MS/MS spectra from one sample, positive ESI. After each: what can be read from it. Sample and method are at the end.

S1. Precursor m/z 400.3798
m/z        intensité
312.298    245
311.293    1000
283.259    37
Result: Tentative composition C24H50NO3+. Observed at 8.3 min.

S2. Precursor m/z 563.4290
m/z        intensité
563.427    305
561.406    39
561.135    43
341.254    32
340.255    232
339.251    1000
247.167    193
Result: Tentative composition C32H60NaO6+. This scan alone may not settle the call. Estimated probability 0.73. Observed at 9.1 min.
Peaks:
- m/z 563.427 C32H60NaO6+ (precursor)
- m/z 339.251 C18H36NaO4+
- m/z 247.167 C14H24NaO2+

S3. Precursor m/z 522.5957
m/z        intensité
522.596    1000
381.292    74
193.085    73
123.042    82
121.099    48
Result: Tentative composition C36H76N+. This scan alone may not settle the call. Observed at 9.1 min.

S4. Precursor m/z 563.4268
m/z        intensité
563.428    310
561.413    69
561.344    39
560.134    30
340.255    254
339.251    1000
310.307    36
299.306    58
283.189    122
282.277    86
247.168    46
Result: Tentative composition C32H60NaO6+. This scan alone may not settle the call. Estimated probability 0.73. Observed at 9.1 min.
Peaks:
- m/z 563.428 C32H60NaO6+ (precursor)
- m/z 339.251 C18H36NaO4+
- m/z 283.189 C14H28NaO4+
- m/z 247.168 C14H24NaO2+

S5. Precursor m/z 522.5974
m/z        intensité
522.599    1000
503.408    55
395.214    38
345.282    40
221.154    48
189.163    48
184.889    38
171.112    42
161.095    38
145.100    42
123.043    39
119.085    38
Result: Tentative composition C36H76N+. Observed at 9.3 min.

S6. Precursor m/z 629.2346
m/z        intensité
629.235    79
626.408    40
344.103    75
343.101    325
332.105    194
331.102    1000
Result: Ranked ion formulas (unconfirmed): C34H38NaO10+, score 0.21. Observed at 9.3 min.

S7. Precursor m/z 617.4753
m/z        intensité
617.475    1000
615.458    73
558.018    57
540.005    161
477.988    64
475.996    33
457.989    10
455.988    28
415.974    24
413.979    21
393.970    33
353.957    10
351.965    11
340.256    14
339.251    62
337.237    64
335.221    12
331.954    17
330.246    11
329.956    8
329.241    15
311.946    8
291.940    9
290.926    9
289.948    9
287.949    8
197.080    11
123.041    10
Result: Tentative composition C36H66NaO6+. This scan alone may not settle the call. Observed at 9.5 min.

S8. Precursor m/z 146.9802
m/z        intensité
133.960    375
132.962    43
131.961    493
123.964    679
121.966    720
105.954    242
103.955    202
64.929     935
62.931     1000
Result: Reads as inorganic or metal-containing ion. Estimated probability 0.80. Observed at 9.5 min.

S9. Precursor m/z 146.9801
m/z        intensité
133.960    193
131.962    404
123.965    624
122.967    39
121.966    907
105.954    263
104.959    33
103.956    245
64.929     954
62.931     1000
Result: Reads as inorganic or metal-containing ion. Estimated probability 0.80. Observed at 9.6 min.

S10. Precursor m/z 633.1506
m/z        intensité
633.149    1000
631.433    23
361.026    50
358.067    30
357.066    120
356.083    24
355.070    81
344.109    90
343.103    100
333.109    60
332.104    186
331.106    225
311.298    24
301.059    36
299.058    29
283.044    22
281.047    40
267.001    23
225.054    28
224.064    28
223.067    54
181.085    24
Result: Reads as siloxane background ion. This scan alone may not settle the call. Estimated probability 0.93. Observed at 9.6 min.

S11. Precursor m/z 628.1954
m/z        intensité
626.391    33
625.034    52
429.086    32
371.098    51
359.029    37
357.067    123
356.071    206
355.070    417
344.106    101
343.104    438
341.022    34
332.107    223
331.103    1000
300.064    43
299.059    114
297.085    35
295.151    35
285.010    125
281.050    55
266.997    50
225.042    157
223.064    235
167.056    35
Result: Reads as siloxane background ion. This scan alone may not settle the call. Estimated probability 0.93. Observed at 9.6 min.

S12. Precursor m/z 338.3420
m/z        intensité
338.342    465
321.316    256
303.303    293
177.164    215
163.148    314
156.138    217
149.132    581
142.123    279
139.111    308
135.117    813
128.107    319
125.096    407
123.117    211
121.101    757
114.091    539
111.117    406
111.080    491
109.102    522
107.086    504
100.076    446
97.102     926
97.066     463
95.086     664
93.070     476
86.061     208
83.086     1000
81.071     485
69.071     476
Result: Likely formula C22H43NO ([M+H]+, ion C22H44NO+). Likely class: Fatty Acyls. Estimated probability 0.96. Observed at 9.7 min.
Peaks:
- m/z 338.342 C22H44NO+ (precursor)
- m/z 321.316 C22H41O+ (loss of NH3)
- m/z 177.164 C13H21+
- m/z 163.148 C12H19+
- m/z 156.138 C9H18NO+
- m/z 149.132 C11H17+
- m/z 142.123 C8H16NO+
- m/z 139.111 C9H15O+
- m/z 135.117 C10H15+
- m/z 128.107 C7H14NO+
- m/z 125.096 C8H13O+
- m/z 123.117 C9H15+
- m/z 121.101 C9H13+
- m/z 114.091 C6H12NO+
- m/z 111.117 C8H15+
- m/z 111.080 C7H11O+
- m/z 109.102 C8H13+
- m/z 107.086 C8H11+
- m/z 100.076 C5H10NO+
- m/z 97.102 C7H13+
- m/z 95.086 C7H11+
- m/z 93.070 C7H9+
- m/z 83.086 C6H11+
- m/z 81.071 C6H9+
- m/z 69.071 C5H9+

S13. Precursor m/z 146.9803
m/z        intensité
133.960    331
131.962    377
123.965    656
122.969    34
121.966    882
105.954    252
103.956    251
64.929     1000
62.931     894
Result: Reads as inorganic or metal-containing ion. Estimated probability 0.80. Observed at 10.1 min.

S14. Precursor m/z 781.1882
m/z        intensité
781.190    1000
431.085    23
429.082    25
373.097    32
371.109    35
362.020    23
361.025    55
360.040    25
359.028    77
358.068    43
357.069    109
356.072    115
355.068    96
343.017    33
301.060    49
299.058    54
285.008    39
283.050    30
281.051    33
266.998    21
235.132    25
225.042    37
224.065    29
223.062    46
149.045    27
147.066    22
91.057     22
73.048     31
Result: Fragments with one fitting formula: 149.045 C5H9O5+, 147.066 C7H7N4+. Observed at 10.6 min.

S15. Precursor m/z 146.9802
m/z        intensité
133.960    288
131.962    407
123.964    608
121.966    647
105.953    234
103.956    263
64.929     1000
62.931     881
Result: Reads as inorganic or metal-containing ion. Estimated probability 0.80. Observed at 10.6 min.

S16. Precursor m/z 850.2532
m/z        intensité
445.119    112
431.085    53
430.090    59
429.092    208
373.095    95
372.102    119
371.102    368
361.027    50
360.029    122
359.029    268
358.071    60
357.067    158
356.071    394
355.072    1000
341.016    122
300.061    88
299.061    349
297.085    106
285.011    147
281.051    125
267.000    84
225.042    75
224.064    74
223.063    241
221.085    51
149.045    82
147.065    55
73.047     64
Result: Fragments with one fitting formula: 149.045 C6H5N4O+, 147.065 C6H11O4+. Observed at 11.0 min.

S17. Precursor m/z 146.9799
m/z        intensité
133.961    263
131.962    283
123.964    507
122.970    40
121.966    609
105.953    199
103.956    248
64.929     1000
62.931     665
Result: Reads as inorganic or metal-containing ion. Estimated probability 0.80. Observed at 11.1 min.

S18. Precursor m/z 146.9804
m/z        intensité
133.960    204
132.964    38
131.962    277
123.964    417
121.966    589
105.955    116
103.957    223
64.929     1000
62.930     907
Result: Reads as inorganic or metal-containing ion. Estimated probability 0.80. Observed at 11.2 min.

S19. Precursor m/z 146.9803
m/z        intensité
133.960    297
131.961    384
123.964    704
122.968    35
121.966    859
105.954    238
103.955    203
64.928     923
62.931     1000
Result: Reads as inorganic or metal-containing ion. Estimated probability 0.80. Observed at 11.5 min.

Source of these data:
Source: Homo sapiens
Instrument: maXis
Preparation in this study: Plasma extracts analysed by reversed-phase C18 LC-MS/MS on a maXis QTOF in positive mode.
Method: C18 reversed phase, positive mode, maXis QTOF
Material: blood plasma
Project: ONR - Human-Plasma - QTOF
Repository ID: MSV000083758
